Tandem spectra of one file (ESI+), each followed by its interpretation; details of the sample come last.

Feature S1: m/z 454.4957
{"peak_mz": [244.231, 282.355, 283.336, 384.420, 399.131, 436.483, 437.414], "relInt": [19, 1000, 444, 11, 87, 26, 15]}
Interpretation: Ion formula probably C30H64NO+. Much of the strong signal is not assigned to this ion. Retention 69.9 min.

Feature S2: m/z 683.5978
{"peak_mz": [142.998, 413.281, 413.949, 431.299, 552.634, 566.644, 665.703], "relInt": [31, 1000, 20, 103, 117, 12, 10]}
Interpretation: Ion formula probably C42H83O4S+. A better scan would help confirm this. Much of the strong signal is not assigned to this ion. Retention 70.4 min.

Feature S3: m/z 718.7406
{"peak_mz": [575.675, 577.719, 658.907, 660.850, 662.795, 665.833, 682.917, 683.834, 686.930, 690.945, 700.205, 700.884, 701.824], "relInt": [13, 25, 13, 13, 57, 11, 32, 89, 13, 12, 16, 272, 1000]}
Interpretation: Ion formula probably C48H96NO2+. A better scan would help confirm this. Much of the strong signal is not assigned to this ion. Retention 70.1 min.

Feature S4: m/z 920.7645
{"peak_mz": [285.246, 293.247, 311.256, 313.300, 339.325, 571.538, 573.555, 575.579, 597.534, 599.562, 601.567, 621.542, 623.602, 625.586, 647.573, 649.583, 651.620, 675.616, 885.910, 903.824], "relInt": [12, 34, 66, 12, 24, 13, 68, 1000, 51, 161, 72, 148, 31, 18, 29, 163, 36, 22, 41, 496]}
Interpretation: Ion formula probably C59H102NO6+. Retention 70.3 min.

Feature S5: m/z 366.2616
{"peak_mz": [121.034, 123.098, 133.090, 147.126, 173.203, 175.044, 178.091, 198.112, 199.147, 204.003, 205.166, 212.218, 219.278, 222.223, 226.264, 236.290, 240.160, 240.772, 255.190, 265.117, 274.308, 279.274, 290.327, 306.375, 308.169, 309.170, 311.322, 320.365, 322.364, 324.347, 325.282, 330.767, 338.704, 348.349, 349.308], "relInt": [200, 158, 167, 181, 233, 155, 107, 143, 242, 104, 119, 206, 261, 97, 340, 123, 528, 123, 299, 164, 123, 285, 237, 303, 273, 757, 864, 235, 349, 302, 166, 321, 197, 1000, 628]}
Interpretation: Ion formula probably C21H36NO4+. Retention 69.8 min.

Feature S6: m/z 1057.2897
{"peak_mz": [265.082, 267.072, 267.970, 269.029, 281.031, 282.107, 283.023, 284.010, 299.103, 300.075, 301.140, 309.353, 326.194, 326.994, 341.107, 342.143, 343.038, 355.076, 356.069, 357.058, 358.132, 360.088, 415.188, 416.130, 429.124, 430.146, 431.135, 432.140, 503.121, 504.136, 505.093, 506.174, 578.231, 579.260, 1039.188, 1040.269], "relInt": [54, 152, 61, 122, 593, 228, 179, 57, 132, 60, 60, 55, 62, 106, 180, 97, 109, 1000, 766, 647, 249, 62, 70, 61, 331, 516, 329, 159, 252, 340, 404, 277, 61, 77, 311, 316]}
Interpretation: Reads as siloxane background ion. A better scan would help confirm this. Retention 69.3 min.

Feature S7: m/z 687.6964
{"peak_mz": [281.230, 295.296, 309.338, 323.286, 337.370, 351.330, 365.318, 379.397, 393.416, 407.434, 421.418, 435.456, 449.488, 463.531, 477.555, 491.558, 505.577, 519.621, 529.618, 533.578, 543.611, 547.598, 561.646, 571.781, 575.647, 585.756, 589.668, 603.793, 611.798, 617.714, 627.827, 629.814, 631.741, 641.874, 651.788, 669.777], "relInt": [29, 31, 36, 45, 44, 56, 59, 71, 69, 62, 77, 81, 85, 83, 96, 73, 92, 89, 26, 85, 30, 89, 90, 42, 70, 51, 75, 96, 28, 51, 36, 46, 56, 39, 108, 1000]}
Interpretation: Reads as inorganic or metal-containing ion. Retention 69.6 min.

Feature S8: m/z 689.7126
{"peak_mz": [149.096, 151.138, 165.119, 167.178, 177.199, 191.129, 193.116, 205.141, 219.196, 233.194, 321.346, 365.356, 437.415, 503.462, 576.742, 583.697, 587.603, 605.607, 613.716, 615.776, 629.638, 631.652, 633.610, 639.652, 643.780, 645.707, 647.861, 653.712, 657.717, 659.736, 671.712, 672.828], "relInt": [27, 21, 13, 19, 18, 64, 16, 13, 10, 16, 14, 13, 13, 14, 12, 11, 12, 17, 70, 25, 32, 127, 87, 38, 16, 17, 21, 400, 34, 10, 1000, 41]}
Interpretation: Reads as inorganic or metal-containing ion. Retention 70.1 min.

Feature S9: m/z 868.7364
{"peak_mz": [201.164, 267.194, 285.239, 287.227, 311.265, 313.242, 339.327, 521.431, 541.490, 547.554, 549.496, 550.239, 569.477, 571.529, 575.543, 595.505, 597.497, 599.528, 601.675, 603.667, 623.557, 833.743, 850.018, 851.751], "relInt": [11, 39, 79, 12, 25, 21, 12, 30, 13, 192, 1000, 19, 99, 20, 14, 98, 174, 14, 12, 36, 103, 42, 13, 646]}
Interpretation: Ion formula probably C55H98NO6+. Retention 69.8 min.

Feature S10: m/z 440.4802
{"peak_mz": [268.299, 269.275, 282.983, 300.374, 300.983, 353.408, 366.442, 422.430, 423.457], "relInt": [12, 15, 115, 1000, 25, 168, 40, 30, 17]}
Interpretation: The ion is C29H62NO+. A better scan would help confirm this. Retention 70.3 min.

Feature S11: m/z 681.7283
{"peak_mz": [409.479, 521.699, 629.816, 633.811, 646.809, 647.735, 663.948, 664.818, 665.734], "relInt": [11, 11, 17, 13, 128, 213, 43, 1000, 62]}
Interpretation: Reads as inorganic or metal-containing ion. Retention 69.4 min.

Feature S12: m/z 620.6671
{"peak_mz": [284.294, 284.329, 312.325, 340.357, 341.360, 620.669], "relInt": [101, 14, 28, 130, 5, 1000], "ion": ["C18H38NO+", "C19H42N+", "C20H42NO+", "C22H46NO+", "", "precursor"]}
Interpretation: Ion formula probably C42H86NO+. Retention 70.4 min.
Possible structures for C42H85NO [M+H]+ (probability): N-icosyldocosanamide, CCCCCCCCCCCCCCCCCCCCCC(=O)NCCCCCCCCCCCCCCCCCCCC, p=0.30; N-docosylicosanamide, CCCCCCCCCCCCCCCCCCCCCCNC(=O)CCCCCCCCCCCCCCCCCCC, p=0.12; N-tetracosyloctadecanamide, CCCCCCCCCCCCCCCCCCCCCCCCNC(=O)CCCCCCCCCCCCCCCCC, p=0.06; something else, p=0.52

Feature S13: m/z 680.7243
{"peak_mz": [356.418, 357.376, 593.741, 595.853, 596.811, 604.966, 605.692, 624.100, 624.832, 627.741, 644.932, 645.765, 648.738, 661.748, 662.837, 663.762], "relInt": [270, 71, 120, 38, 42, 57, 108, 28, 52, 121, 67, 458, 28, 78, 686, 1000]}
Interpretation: Reads as inorganic or metal-containing ion. Retention 69.3 min.

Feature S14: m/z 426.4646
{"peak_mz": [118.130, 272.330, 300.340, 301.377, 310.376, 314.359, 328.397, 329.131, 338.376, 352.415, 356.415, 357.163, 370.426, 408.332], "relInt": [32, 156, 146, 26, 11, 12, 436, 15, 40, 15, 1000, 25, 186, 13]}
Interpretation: The ion is C28H60NO+. A better scan would help confirm this. Much of the strong signal is not assigned to this ion. Retention 70.1 min.

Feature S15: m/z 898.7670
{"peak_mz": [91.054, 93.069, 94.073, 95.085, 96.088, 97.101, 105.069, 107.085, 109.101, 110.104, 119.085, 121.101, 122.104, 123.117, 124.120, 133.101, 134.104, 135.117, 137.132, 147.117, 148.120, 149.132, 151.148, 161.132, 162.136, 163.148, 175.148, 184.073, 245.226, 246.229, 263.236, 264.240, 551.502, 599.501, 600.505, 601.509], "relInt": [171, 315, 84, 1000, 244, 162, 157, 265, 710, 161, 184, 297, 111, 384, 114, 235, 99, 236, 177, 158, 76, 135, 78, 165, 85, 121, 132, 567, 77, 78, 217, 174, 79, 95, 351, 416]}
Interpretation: Low-mass fragments fit 163.148 C12H19+, 161.132 C12H17+, 151.148 C11H19+, 149.132 C11H17+, 147.117 C11H15+, 137.132 C10H17+, 135.117 C10H15+, 133.101 C10H13+, 123.117 C9H15+, 121.101 C9H13+, 119.085 C9H11+, 109.101 C8H13+, 107.085 C8H11+, 105.069 C8H9+, 97.101 C7H13+, 95.085 C7H11+, 93.069 C7H9+, 91.054 C7H7+. Retention 70.1 min.

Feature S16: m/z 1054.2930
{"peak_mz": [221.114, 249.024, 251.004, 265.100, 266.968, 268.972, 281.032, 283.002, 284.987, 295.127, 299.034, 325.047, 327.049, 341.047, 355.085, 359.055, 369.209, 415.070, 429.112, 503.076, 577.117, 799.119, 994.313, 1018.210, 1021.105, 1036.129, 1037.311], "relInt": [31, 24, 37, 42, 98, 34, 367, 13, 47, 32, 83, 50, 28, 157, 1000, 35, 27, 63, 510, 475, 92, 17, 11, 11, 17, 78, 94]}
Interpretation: Reads as siloxane background ion. A better scan would help confirm this. Retention 69.3 min.

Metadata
Source: Homo sapiens
MS platform: LTQ Orbitrap Velos
This injection: treatment: icMERS-CoV infection; material: primary human microvascular endothelial cells; time: 24 h; method: lipidomics, positive mode, HSS T3 column, LTQ Orbitrap Velos; extract: MPLEx chloroform phase (lipids)
Dataset: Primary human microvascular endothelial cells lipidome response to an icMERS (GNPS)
Tags: omics, lipidomics, MERS-CoV
